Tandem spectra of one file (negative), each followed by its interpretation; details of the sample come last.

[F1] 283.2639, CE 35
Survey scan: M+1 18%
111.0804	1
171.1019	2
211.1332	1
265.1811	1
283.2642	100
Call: Composition C18H35O2-; not identified further. Retention 90 s.

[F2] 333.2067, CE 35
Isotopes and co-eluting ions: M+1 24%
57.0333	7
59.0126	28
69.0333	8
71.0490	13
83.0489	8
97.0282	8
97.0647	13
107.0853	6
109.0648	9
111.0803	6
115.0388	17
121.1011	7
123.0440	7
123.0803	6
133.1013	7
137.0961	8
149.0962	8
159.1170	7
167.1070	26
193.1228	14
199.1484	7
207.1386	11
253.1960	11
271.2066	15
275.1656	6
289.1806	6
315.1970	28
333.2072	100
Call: A weak lead: FA 20:5;O2, C20H30O4, [M-H]-. Retention 93 s.

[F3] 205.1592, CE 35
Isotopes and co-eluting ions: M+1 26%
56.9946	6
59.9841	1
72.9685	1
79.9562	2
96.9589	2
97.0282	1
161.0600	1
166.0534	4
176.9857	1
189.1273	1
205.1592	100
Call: Ion formula probably C14H21O-. Possibly formed in the source. Retention 91 s.

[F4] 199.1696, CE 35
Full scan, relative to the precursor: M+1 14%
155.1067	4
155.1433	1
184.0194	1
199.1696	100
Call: Ion formula probably C12H23O2-. A better scan would help confirm this. Retention 93 s.

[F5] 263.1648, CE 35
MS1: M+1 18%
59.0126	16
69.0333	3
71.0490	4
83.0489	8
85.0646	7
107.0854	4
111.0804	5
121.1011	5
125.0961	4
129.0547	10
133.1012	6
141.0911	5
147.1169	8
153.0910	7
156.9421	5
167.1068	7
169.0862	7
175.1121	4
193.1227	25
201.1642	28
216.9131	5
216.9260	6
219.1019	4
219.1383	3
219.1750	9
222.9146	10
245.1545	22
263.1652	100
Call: Composition C16H23O3-; not identified further. A better scan would help confirm this. Retention 95 s.

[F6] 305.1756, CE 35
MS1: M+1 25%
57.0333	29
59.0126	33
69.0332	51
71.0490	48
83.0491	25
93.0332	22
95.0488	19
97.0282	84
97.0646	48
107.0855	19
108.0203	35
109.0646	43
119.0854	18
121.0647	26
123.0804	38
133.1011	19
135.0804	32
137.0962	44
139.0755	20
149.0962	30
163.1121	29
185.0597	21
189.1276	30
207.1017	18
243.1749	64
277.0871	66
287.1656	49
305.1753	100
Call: Ion formula probably C18H25O4-. A better scan would help confirm this. Retention 88 s.

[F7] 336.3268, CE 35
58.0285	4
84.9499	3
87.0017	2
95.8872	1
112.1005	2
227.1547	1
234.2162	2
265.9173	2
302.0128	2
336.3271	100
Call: Ion formula probably C22H42NO-. A better scan would help confirm this. Retention 78 s.

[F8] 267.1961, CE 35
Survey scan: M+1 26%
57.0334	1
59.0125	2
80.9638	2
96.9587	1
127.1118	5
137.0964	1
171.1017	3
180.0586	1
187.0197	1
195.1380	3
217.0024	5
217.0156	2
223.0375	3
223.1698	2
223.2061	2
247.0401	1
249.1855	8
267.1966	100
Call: Composition C16H27O3-; not identified further. Retention 84 s.

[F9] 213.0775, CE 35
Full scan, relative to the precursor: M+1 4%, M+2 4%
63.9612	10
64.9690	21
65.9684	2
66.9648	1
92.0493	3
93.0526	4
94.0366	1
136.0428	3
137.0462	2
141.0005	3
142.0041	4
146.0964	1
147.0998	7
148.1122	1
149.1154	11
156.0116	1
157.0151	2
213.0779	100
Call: Precursor loses C4H8 to 157.0151. Fragments with one fitting formula: 157.0151 C6H5O5-. Formula: undetermined. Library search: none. Retention 77 s.

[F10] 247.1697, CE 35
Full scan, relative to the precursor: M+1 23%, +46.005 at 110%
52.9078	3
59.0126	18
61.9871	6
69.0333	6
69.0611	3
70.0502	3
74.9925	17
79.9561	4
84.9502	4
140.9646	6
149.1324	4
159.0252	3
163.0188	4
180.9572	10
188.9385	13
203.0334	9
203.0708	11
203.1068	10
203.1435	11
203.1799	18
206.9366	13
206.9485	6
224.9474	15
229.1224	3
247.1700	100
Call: Composition C16H23O2-; not identified further. Retention 94 s.

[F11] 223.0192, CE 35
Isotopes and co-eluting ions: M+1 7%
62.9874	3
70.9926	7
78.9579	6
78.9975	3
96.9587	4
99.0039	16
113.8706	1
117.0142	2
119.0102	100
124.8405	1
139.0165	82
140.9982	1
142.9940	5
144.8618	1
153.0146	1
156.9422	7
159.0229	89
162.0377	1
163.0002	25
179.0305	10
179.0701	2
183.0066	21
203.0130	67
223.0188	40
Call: Ion formula probably C6H5F6O2-. Retention 87 s.

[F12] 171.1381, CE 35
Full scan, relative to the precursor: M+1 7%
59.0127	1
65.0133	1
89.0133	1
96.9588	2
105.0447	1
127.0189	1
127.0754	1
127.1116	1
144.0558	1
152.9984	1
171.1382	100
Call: Ion formula probably C10H19O2-. This spectrum alone may not be enough to confirm it. Retention 97 s.

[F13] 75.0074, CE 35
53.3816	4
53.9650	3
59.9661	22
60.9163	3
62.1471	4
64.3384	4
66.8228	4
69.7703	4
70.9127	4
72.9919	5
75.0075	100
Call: Reads as inorganic or metal-containing ion. Estimated probability 0.65. Retention 80 s.

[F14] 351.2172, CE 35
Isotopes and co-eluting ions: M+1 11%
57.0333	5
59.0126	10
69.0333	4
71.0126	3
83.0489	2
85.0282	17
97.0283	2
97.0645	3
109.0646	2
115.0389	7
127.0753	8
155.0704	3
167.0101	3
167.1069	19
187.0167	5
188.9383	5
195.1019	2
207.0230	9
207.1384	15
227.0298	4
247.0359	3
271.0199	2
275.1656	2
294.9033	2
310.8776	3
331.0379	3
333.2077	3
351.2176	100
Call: C20H31O5-; most likely C20H32O5 as [M-H]-. No structure assigned. Retention 97 s.

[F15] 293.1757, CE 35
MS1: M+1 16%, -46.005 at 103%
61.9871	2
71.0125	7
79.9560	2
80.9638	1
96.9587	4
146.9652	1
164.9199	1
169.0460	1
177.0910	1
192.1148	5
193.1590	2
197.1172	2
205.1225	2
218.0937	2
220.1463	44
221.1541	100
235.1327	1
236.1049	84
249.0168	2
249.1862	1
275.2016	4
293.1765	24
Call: Composition C17H25O4-; not identified further. A better scan would help confirm this. Estimated probability 0.98. Retention 86 s.
Assigned peaks: 293.1765 C17H25O4- precursor | 236.1049 C13H16O4-• | 220.1463 C14H20O2-•

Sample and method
Acquired on: Q Exactive
Preparation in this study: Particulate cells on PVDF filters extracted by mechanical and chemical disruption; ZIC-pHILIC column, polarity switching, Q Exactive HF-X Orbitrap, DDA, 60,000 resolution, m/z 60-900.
Method: HILIC negative mode DDA
Run type: pooled QC
Run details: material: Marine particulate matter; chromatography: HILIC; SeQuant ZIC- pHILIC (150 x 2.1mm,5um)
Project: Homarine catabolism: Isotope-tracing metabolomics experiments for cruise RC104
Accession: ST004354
